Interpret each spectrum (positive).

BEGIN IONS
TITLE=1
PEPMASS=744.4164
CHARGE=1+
419.2773 100 C25H39O5+
131.0857 82
81.0701 78 C6H9+
93.0700 78 C7H9+
119.0857 77 C9H11+
133.1013 71
145.1013 67
95.0856 66 C7H11+
85.0286 65 C4H5O2+
91.0543 65 C7H7+
67.0546 63 C5H7+
121.1013 62
105.0700 60 C8H9+
159.1172 54 C12H15+
91.0391 53 C3H7O3+
293.2262 52 C22H29+
171.1170 51 C13H15+
107.0856 51 C8H11+
117.0700 51 C9H9+
173.1326 49 C13H17+
147.1170 49 C11H15+
79.0545 48 C6H7+
END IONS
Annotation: Best ion formula, uncertain: C37H62NO14+. It comes off at 242 s.

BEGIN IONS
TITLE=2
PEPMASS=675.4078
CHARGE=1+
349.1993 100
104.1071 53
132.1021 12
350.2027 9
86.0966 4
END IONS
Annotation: Best ion formula, uncertain: C36H60NaO10+. It comes off at 243 s.

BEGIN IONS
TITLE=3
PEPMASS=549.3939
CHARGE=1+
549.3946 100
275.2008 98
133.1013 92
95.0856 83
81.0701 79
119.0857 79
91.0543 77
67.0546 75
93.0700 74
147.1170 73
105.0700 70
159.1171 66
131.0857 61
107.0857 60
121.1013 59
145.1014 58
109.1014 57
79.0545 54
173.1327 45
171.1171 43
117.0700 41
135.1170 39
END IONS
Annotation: The ion at 275.2008 would be the monomer if this is a proton-bound dimer. Tentative formulas, best first: C36H53O4+ 0.60; C28H57N2O6S+ 0.24. Assuming C36H53O4+: fragments: 275.2008 C18H27O2+, 173.1327 C13H17+, 171.1171 C13H15+, 159.1171 C12H15+, 147.1170 C11H15+, 135.1170 C10H15+, 119.0857 C9H11+, 117.0700 C9H9+, 109.1014 C8H13+, 107.0857 C8H11+, 105.0700 C8H9+, 95.0856 C7H11+, 93.0700 C7H9+, 91.0543 C7H7+, 81.0701 C6H9+, 79.0545 C6H7+, 67.0546 C5H7+. It comes off at 243 s.

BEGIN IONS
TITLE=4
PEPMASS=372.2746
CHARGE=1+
277.1795 100 C17H25O3+ (loss of C3H13NO2)
109.0650 85 C7H9O+
105.0699 78 C8H9+
91.0543 76 C7H7+
313.1469 69
81.0337 67 C5H5O+
131.0857 66
81.0701 61 C6H9+
71.0495 61 C4H7O+
117.0700 60 C9H9+
79.0545 59 C6H7+
119.0857 58 C9H11+
93.0701 55 C7H9+
107.0493 54 C7H7O+
95.0857 51 C7H11+
129.0700 44 C10H9+
67.0546 43 C5H7+
143.0858 43 C11H11+
85.0286 40 C4H5O2+
69.0703 39 C5H9+
167.1069 36 C10H15O2+
137.0599 36 C8H9O2+
END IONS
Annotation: Best ion formula, uncertain: C20H38NO5+. It comes off at 243 s.

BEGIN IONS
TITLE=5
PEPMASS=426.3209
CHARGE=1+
81.0702 100 C6H9+
105.0700 78 C8H9+
93.0701 75 C7H9+
91.0543 64 C7H7+
95.0857 61 C7H11+
79.0545 58 C6H7+
119.0857 58 C9H11+
67.0547 57 C5H7+
133.1015 49
131.0857 48
107.0858 44 C8H11+
69.0703 42 C5H9+
121.1014 38
117.0699 38 C9H9+
109.0650 38 C7H9O+
101.0710 37
55.0548 37 C4H7+
95.0494 37 C6H7O+
109.1014 36 C8H13+
133.0652 34 C9H9O+
145.1015 34
81.0338 33 C5H5O+
END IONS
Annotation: Likely formula C24H40O5 ([M+NH4]+, ion C24H44NO5+). It comes off at 244 s.

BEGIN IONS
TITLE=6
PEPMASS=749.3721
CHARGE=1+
749.3729 100 precursor
587.3197 44 C31H48NaO9+
588.3237 6
391.2466 5
347.0953 5 C12H20NaO10+
93.0700 4 C7H9+
105.0699 4 C8H9+
81.0701 4 C6H9+
419.2776 4
79.0544 4 C6H7+
185.0424 4 C6H10NaO5+
389.2315 3
383.2205 3
67.0547 3 C5H7+
119.0859 3 C9H11+
91.0544 3 C7H7+
107.0857 3 C8H11+
413.2293 3 C23H34NaO5+
86.0966 3
117.0700 2 C9H9+
69.0704 2 C5H9+
259.0782 2 C9H16NaO7+
END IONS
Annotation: Best ion formula, uncertain: C37H58NaO14+. It comes off at 245 s.

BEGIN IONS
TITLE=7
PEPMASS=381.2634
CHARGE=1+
137.0599 100 C8H9O2+
348.2662 42
179.1068 28 C11H15O2+
177.1276 27 C12H17O+
381.2639 21 precursor
319.2267 20 C20H31O3+ (loss of C2H6O2)
81.0701 14 C6H9+
193.1225 11 C12H17O2+
347.2582 9
93.0700 9 C7H9+
105.0700 8 C8H9+
151.0755 8 C9H11O2+
107.0856 7 C8H11+
95.0856 7 C7H11+
135.0805 7 C9H11O+
180.1144 7
119.0857 7 C9H11+
91.0543 7 C7H7+
67.0546 7 C5H7+
79.0545 7 C6H7+
133.1013 7
153.1276 6 C10H17O+
END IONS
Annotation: Ion formula C22H37O5+; adduct and structure open. A better scan would help confirm this. It comes off at 245 s.

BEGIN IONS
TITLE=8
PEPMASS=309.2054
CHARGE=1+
137.0598 100 C8H9O2+
277.1797 48 C17H25O3+ (loss of CH4O)
111.0442 15 C6H7O2+
231.1746 12 C16H23O+ (loss of C2H6O3)
249.1850 11 C16H25O2+ (loss of C2H4O2)
295.1901 10 C17H27O4+ (loss of CH2)
203.1797 8 C15H23+
81.0701 7 C6H9+
161.0963 6 C11H13O+
147.1169 6 C11H15+
175.1119 5 C12H15O+
135.1170 5 C10H15+
149.0963 4 C10H13O+
278.1830 4
END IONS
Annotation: Likely formula C18H28O4 ([M+H]+, ion C18H29O4+). It comes off at 246 s.

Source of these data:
Source given for the study: environmental samples
MS platform: Q Exactive
Preparation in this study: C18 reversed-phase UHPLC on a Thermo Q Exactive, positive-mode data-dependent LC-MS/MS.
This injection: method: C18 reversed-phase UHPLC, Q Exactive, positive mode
Project: EMP 500 Metabolomics
Accession: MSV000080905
